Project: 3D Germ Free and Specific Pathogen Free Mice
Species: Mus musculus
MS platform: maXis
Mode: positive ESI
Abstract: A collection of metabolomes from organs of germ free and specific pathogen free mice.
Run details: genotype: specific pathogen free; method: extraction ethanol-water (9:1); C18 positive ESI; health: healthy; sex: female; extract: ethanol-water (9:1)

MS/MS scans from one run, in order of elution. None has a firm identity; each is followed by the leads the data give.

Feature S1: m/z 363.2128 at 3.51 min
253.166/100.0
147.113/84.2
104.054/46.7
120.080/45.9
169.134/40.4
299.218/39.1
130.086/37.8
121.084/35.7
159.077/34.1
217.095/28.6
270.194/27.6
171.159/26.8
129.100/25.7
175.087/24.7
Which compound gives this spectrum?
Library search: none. No confident formula. Small ions: 169.134 C9H17N2O+.

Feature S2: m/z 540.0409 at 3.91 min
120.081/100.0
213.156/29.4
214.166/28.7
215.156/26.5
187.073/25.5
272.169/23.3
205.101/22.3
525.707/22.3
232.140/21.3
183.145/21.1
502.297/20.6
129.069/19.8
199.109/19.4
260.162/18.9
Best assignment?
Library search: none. No confident formula. Small ions: 129.069 C10H9+, 120.081 C8H10N+. Possible markers: 120.081 (phenylalanine immonium).

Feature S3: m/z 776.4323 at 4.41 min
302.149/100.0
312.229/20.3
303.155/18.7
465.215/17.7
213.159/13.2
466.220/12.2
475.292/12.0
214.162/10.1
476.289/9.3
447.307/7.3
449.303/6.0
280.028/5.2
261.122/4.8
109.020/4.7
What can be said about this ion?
C41H58N7O8+; most likely C41H57N7O8 as [M+H]+. No structure assigned.
Peaks:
- m/z 475.292 C25H39N4O5+
- m/z 312.229 C16H30N3O3+
- m/z 302.149 C16H20N3O3+
Possible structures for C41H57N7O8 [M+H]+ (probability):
- CC(C)CC(N)C(=O)NC(C(=O)NC(C(=O)NC(Cc1ccc(O)cc1)C(=O)N1CCCC1C(=O)NC(Cc1cc2ccccc2[nH]1)C(=O)O)C(C)C)C(C)C 0.14
- CC(C)CC(N)C(=O)NC(C(=O)NC(C(=O)NC(Cc1ccc(O)cc1)C(=O)N1CCCC1C(=O)NC(Cc1c[nH]c2ccccc12)C(=O)O)C(C)C)C(C)C 0.14
- CCC(C)C(N)C(=O)NC(C(=O)NC(C(=O)NC(Cc1ccccc1)C(=O)N1CCCC1C(=O)NC(Cc1c[nH]c2ccccc12)C(=O)O)C(C)CC)C(C)O (in silico) 0.03
- something else 0.69
